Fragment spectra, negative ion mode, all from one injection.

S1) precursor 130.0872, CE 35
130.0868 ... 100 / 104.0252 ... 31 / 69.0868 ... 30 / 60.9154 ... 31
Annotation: Ion formula probably C6H12NO2-. May be an in-source fragment. tR 348 s.

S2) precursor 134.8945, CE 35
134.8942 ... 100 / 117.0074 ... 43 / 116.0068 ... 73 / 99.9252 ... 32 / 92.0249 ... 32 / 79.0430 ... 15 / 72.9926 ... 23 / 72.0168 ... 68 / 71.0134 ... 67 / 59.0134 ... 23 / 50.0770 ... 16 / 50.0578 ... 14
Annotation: No formula scored well. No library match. The spectrum may be mixed. tR 349 s.

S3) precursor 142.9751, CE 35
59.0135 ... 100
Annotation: Ion formula probably C2H4ClO5-. Another ion of the same compound would help confirm this. The spectrum may be mixed. tR 349 s.

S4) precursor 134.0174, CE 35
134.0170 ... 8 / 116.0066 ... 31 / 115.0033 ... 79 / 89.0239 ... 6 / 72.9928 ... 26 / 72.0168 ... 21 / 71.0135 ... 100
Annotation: Likely Malic acid, O=C(O)CC(O)C(=O)O (C4H6O5, [M-H]-). The selected precursor is its M+1 isotope peak. tR 349 s.

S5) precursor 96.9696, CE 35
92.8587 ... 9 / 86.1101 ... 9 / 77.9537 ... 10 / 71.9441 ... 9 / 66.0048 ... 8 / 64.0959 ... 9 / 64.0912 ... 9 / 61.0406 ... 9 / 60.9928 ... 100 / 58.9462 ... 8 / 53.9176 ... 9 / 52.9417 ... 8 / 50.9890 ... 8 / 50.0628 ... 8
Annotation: Ion formula probably CH2ClO3-. This scan alone may not settle the call. tR 350 s.
Structure candidates, most likely first: Carbonic acid, O=C(O)O as [M+Cl]-, p=0.20; chloromethanetriol, OC(O)(O)Cl as [M-H]-, p=0.09; none of these, p=0.71
Fragment ions: m/z 60.9928 CHO3- loss of HCl

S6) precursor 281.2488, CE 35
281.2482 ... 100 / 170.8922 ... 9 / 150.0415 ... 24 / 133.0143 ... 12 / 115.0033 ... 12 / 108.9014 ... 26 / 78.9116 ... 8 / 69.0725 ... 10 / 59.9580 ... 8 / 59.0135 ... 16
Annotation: Ion formula probably C18H33O2-. tR 350 s.

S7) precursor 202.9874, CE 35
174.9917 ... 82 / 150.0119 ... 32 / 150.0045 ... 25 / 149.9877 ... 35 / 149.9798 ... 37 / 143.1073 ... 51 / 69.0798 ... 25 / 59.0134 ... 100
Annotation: Precursor loses CO to 174.9917. No formula scored well. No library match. tR 350 s.

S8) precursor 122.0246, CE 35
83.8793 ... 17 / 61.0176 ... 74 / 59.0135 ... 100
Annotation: Ion formula probably C6H4NO2-. This scan alone may not settle the call. tR 351 s.

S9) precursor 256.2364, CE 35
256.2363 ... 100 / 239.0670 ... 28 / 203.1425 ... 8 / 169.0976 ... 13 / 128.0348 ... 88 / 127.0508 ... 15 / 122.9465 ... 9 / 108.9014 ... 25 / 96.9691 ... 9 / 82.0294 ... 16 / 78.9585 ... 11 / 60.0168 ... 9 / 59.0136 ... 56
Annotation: Composition C16H31O2-; not identified further. The selected precursor is its M+1 isotope peak. tR 352 s.

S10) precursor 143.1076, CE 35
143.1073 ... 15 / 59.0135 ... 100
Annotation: Ion C8H15O2-, likely [M-H]- of C8H16O2; structure open. This scan alone may not settle the call. tR 353 s.
Structure candidates for C8H16O2 [M-H]-, most likely first: Hexyl acetate, CCCCCCOC(C)=O, p=0.22; none of these, p=0.78
Fragment ions: m/z 59.0135 C2H3O2- loss of C6H12; m/z 143.1073 C8H15O2- (precursor)

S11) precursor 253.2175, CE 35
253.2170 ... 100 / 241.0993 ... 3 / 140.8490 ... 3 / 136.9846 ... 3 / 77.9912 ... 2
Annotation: Ion formula probably C16H29O2-. tR 353 s.

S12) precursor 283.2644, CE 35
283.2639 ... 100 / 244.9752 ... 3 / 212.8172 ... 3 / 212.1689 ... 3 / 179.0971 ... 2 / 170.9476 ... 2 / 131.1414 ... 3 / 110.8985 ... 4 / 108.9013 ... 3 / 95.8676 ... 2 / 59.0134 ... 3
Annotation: Ion formula probably C18H35O2-. tR 353 s.

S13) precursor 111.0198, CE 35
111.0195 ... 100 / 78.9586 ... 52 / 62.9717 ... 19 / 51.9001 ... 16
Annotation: Likely inorganic or metal-containing ion. This scan alone may not settle the call. tR 353 s.

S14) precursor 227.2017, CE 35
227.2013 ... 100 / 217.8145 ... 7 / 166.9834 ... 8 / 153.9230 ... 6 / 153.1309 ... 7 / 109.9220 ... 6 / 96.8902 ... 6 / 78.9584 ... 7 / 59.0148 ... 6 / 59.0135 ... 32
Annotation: Composition C14H27O2-; not identified further. tR 353 s.

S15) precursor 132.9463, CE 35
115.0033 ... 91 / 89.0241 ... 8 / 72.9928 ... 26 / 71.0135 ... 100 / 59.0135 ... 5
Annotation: No formula scored well. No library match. The spectrum may be mixed. tR 354 s.

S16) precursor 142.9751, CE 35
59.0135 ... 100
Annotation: Ion formula probably C2H4ClO5-. Another ion of the same compound would help confirm this. The spectrum may be mixed. tR 354 s.

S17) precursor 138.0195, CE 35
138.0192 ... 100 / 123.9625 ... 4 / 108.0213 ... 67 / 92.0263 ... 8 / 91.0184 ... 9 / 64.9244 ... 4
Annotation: Ion C6H4NO3-, likely [M-H]- of C6H5NO3; structure open. tR 355 s.

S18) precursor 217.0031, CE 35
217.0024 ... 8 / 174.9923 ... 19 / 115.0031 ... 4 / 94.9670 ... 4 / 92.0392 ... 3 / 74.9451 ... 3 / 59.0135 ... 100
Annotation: Precursor loses C2H2O to 174.9923. Tentative formulas, best first: C4H11O6P2-, score 0.27. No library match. tR 355 s.

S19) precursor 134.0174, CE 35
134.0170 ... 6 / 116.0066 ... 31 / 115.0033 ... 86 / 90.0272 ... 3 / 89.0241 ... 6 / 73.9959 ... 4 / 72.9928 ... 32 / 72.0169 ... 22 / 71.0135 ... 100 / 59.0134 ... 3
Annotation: Likely Malic acid, O=C(O)CC(O)C(=O)O (C4H6O5, [M-H]-). The selected precursor is its M+1 isotope peak. tR 355 s.

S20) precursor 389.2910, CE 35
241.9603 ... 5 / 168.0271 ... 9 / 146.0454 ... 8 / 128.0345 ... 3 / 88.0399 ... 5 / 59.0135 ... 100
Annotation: Ion formula probably C21H41O6-. tR 355 s.
Fragment ions: m/z 59.0135 C2H3O2-

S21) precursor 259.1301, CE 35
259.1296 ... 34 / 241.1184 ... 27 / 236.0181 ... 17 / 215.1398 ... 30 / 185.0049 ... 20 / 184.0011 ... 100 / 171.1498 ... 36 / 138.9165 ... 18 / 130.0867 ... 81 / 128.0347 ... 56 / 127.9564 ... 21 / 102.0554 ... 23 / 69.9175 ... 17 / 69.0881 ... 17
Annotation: Composition C11H19N2O5-; not identified further. This scan alone may not settle the call. Some main peaks are unassigned, so the spectrum may be mixed. tR 355 s.

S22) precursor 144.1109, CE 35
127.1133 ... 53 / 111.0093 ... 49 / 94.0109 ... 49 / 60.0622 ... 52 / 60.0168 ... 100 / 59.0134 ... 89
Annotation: Composition C8H15O2-; not identified further. The selected precursor is its M+1 isotope peak. tR 356 s.

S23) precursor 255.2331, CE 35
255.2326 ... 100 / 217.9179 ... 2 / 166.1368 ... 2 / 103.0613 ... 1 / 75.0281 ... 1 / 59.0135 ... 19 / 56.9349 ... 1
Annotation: Ion formula probably C16H31O2-. tR 356 s.
Structure candidates for C16H32O2 [M-H]-, most likely first: tetradecan-2-yl acetate, CCCCCCCCCCCCC(C)OC(C)=O, p=0.10; tetradecan-6-yl acetate, CCCCCCCCC(CCCCC)OC(C)=O, p=0.07; Tetradecyl acetate, CCCCCCCCCCCCCCOC(C)=O, p=0.07; tetradecan-7-yl acetate, CCCCCCCC(CCCCCC)OC(C)=O, p=0.06; none of these, p=0.70
Fragment ions: m/z 59.0135 C2H3O2-; m/z 255.2326 C16H31O2- (precursor)

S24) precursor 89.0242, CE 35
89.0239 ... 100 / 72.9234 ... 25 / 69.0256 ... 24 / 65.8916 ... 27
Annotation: Ion formula probably C3H5O3-. This scan alone may not settle the call. tR 357 s.

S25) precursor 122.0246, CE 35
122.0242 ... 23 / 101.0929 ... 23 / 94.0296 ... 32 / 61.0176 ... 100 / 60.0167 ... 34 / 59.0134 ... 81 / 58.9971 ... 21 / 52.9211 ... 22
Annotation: Ion C6H4NO2-, likely [M-H]- of C6H5NO2; structure open. tR 357 s.

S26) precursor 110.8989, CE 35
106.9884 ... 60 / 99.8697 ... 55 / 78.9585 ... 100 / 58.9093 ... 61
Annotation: Likely inorganic or metal-containing ion. The spectrum may be mixed. tR 357 s.

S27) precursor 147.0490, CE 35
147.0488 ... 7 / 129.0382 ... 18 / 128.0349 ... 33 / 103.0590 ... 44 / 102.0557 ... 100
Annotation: Likely glutamic acid, NC(CCC(=O)O)C(=O)O (C5H9NO4, [M-H]-). Likely class: Carboxylic acids and derivatives. The selected precursor is its M+1 isotope peak. tR 358 s.

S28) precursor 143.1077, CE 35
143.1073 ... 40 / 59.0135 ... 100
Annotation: Ion C8H15O2-, likely [M-H]- of C8H16O2; structure open. tR 358 s.
Structure candidates for C8H16O2 [M-H]-, most likely first: Hexyl acetate, CCCCCCOC(C)=O, p=0.25; none of these, p=0.75
Fragment ions: m/z 59.0135 C2H3O2- loss of C6H12; m/z 143.1073 C8H15O2- (precursor)

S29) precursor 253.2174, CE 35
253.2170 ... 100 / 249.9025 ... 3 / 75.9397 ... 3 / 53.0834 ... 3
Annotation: Ion formula probably C16H29O2-. tR 358 s.

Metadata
Organism or sample type: Vibrio cholerae
MS platform: Thermo Fusion Orbitrap
Study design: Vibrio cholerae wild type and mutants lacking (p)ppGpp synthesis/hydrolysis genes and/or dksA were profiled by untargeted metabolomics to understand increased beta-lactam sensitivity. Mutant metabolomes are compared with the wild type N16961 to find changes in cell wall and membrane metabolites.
Method: hilic neg
Strain: N16961 background
Material: bacterial cells
Sample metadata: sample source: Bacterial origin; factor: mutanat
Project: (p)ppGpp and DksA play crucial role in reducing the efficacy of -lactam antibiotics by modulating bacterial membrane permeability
